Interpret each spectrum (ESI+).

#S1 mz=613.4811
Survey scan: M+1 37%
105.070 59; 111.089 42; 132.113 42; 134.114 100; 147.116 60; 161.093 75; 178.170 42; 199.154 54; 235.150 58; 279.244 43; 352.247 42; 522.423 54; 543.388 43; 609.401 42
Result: Composition C39H65O5+; not identified further. A better scan would help confirm this. Much of the strong signal is not assigned to this ion. RT = 3.6 min Collision energy 20.

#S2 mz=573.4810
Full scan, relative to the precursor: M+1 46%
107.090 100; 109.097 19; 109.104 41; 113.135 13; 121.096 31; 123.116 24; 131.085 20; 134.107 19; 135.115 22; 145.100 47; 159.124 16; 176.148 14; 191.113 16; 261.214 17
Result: Ion formula probably C37H65O4+. A better scan would help confirm this. Much of the strong signal is not assigned to this ion. RT = 3.7 min Collision energy 20.

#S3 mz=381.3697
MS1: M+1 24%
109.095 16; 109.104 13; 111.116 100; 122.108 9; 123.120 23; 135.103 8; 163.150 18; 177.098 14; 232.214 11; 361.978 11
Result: Ion formula probably C25H49O2+. RT = 3.6 min Collision energy 20.

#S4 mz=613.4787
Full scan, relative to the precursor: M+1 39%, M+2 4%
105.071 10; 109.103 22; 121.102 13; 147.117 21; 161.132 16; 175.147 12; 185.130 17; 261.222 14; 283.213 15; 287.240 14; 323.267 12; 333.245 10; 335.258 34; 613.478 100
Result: Ion formula probably C39H65O5+. RT = 3.5 min Collision energy 20.

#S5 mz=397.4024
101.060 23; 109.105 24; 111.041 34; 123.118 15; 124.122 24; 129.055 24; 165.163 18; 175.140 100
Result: Fragments with one fitting formula: 129.055 C6H9O3+. No confident formula. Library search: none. RT = 3.6 min Collision energy 20.

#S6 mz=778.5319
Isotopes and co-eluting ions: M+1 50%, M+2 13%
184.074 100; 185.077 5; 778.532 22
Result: C44H77NO8P+; most likely C44H76NO8P as [M+H]+. No structure assigned. Confidence 0.81. RT = 3.6 min Collision energy 20.
Annotated peaks: 184.074 C5H15NO4P+; 778.532 C44H77NO8P+ precursor

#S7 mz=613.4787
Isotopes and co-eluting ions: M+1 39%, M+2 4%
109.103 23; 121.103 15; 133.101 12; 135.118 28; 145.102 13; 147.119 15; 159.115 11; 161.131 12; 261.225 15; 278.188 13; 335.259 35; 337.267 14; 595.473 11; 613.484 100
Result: Composition C39H65O5+; not identified further. A better scan would help confirm this. RT = 3.5 min Collision energy 20.

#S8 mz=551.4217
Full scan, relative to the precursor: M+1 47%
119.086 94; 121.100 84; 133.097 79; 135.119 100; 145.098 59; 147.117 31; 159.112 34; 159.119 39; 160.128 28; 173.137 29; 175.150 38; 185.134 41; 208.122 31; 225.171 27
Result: Composition C40H55O+; not identified further. Much of the strong signal is not assigned to this ion. RT = 3.5 min Collision energy 20.

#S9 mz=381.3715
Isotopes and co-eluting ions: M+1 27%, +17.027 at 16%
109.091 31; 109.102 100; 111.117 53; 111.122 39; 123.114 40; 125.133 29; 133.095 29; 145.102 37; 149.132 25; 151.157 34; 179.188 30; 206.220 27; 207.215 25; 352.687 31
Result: Ion formula probably C25H49O2+. A better scan would help confirm this. Much of the strong signal is not assigned to this ion. RT = 3.6 min Collision energy 20.

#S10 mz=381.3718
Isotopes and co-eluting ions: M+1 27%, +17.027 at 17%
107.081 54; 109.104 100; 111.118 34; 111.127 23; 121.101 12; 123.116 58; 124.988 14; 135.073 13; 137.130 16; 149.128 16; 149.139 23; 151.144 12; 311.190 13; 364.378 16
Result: Ion formula probably C25H49O2+. Much of the strong signal is not assigned to this ion. RT = 3.5 min Collision energy 20.

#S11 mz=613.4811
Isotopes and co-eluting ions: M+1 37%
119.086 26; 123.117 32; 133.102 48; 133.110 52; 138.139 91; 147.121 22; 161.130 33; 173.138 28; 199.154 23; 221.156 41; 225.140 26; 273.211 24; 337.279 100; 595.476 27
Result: Mass differences fit H2O to 595.476. Fragments with one fitting formula: 119.086 C9H11+. No confident formula. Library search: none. RT = 3.6 min Collision energy 20.

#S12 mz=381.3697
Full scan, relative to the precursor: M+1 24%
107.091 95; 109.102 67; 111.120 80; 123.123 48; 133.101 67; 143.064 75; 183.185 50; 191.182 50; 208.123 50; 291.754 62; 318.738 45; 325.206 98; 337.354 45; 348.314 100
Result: Ion formula probably C25H49O2+. A better scan would help confirm this. Much of the strong signal is not assigned to this ion. RT = 3.6 min Collision energy 20.

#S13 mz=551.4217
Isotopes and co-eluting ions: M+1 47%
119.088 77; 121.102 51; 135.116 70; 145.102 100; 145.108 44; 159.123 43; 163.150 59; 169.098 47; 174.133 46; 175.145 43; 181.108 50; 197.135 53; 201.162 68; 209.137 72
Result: Composition C40H55O+; not identified further. A better scan would help confirm this. Much of the strong signal is not assigned to this ion. RT = 3.6 min Collision energy 20.

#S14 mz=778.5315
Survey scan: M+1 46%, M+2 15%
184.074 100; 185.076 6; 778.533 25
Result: C44H77NO8P+; most likely C44H76NO8P as [M+H]+. No structure assigned. Confidence 0.87. RT = 3.7 min Collision energy 20.
Annotated peaks: 184.074 C5H15NO4P+; 778.533 C44H77NO8P+ precursor

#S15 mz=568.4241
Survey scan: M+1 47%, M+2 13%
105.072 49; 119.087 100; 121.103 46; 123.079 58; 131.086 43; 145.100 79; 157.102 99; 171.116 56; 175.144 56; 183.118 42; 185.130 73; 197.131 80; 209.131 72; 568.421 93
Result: Fragments with one fitting formula: 157.102 C12H13+, 131.086 C10H11+. No confident formula. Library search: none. RT = 3.7 min Collision energy 20.

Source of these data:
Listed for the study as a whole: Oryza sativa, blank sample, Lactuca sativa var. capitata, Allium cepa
MS platform: Waters Xevo G2 Q-Tof
This injection: tissue: leaf; organism: Laurus nobilis
Title: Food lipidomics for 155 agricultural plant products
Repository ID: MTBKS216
